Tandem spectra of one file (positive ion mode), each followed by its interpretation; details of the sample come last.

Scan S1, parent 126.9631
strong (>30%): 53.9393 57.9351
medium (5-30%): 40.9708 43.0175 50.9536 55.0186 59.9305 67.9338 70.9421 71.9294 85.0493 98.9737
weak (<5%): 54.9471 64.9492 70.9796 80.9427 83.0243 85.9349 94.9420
Reads as inorganic or metal-containing ion. Estimated probability 0.80.

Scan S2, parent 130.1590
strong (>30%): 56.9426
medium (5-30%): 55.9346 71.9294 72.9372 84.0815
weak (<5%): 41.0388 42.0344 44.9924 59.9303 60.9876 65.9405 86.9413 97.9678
Best ion formula, uncertain: C8H20N+. This spectrum alone may not be enough to confirm it. Much of the strong signal is not assigned to this ion.

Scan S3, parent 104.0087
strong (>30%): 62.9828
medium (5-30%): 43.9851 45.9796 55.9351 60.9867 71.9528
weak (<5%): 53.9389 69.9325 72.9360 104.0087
Reads as inorganic or metal-containing ion. Estimated probability 0.80.

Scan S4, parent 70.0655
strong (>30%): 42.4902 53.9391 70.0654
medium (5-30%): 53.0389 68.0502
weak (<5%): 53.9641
Precursor loses NH3 to 53.0389. Best ion formula, uncertain: C4H8N+.

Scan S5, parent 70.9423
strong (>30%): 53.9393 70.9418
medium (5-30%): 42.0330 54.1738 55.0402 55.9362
Reads as inorganic or metal-containing ion. A better scan would help confirm this. Estimated probability 0.77.

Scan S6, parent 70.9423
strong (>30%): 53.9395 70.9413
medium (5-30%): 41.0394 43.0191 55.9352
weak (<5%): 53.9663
Reads as inorganic or metal-containing ion. Estimated probability 0.80.

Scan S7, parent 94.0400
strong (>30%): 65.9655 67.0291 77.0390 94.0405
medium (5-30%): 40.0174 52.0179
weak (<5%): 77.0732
Precursor loses HCN to 67.0291. Ion C4H4N3+, likely [M+H]+ of C4H3N3; structure open.

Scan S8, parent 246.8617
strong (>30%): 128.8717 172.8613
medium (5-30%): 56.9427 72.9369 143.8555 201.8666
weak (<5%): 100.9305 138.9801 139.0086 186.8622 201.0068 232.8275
Reads as inorganic or metal-containing ion. Estimated probability 0.80.

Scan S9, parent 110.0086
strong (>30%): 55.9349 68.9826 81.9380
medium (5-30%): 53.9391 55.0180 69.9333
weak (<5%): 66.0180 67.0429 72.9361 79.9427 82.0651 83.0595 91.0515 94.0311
Reads as inorganic or metal-containing ion. Estimated probability 0.80.

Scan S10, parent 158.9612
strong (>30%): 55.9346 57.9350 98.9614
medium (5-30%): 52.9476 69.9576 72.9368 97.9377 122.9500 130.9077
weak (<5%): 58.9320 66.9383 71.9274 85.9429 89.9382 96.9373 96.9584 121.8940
Reads as inorganic or metal-containing ion. Estimated probability 0.80.

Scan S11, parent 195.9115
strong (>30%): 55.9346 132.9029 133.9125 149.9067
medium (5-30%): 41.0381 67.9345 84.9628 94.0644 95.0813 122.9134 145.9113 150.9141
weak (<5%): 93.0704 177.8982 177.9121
Reads as inorganic or metal-containing ion. Estimated probability 0.80.

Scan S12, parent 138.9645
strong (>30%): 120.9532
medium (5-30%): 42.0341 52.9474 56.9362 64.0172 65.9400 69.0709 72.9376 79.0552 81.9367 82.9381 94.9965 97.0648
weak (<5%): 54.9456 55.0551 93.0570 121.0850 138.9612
Precursor loses H2O to 120.9532.

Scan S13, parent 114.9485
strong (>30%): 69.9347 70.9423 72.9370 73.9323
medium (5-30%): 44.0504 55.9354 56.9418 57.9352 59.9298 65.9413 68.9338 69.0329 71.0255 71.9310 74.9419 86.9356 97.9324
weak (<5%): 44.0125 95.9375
Reads as inorganic or metal-containing ion. Estimated probability 0.80.

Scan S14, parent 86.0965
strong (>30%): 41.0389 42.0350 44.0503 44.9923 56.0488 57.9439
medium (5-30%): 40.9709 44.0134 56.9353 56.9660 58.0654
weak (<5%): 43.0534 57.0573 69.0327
Precursor loses C3H6 to 44.0503, C2H7N to 41.0389. Best ion formula, uncertain: C5H12N+.

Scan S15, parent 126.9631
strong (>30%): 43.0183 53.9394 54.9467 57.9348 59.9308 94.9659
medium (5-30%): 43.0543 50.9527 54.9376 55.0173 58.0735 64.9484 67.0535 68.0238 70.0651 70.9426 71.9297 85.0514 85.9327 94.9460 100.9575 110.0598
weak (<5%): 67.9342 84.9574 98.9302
Reads as inorganic or metal-containing ion. Estimated probability 0.80.

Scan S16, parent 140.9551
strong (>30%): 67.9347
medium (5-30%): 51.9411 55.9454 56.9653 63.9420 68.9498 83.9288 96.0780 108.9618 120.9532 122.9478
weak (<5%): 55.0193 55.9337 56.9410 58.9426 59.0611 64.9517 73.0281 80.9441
Reads as inorganic or metal-containing ion. Estimated probability 0.80.

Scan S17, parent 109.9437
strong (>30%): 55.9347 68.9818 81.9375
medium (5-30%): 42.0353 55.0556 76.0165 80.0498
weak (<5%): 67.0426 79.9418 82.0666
Reads as inorganic or metal-containing ion. Estimated probability 0.80.

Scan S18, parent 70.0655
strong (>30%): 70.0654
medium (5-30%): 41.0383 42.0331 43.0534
Precursor loses HCN to 43.0534, C2H4 to 42.0331. Ion C4H8N+, likely [M+H]+ of C4H7N; structure open. Estimated probability 0.95.
Candidates for C4H7N [M+H]+, with the chance of each: Butyronitrile, CCCC#N 0.34; 1-Pyrroline, C1=NCCC1 0.04; not listed 0.62

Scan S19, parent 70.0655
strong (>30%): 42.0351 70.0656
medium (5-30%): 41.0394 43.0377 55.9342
Precursor loses C2H4 to 42.0351. The ion is C4H8N+. A better scan would help confirm this.

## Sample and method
Organism: Homo sapiens
Instrument: 6545 Q-TOF LC/MS
Study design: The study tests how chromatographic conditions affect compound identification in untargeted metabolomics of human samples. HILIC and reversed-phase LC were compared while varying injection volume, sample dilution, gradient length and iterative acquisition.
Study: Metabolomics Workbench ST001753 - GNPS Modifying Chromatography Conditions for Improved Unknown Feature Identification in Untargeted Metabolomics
Keywords: GNPS
MassIVE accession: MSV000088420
